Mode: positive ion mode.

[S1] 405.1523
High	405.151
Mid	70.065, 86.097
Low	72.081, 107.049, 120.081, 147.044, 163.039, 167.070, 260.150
Small ions: 120.081 C8H10N+, 86.097 C5H12N+, 72.081 C4H10N+, 70.065 C4H8N+. Elutes at 2.8 min.

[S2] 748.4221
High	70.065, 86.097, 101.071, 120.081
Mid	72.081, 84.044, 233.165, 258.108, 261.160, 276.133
Small ions: 120.081 C8H10N+, 101.071 C4H9N2O+, 86.097 C5H12N+, 72.081 C4H10N+, 70.065 C4H8N+. Elutes at 2.8 min.

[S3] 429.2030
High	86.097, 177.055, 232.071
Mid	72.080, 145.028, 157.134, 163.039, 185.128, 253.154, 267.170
C23H29N2O6+; most likely C23H28N2O6 as [M+H]+. No structure assigned. (p = 0.89). Elutes at 2.8 min.
Ranked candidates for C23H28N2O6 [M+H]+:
- 0.20 COc1cc(C=CC(=O)NCCCCNC(=O)CCc2ccc(O)c(O)c2)ccc1O (in silico)
- 0.80 not listed

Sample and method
Source: Mus musculus
MS platform: Q Exactive
Material: feces
Strain: C57BL/6N
Method: C18 UHPLC, Q Exactive, positive mode
Dataset: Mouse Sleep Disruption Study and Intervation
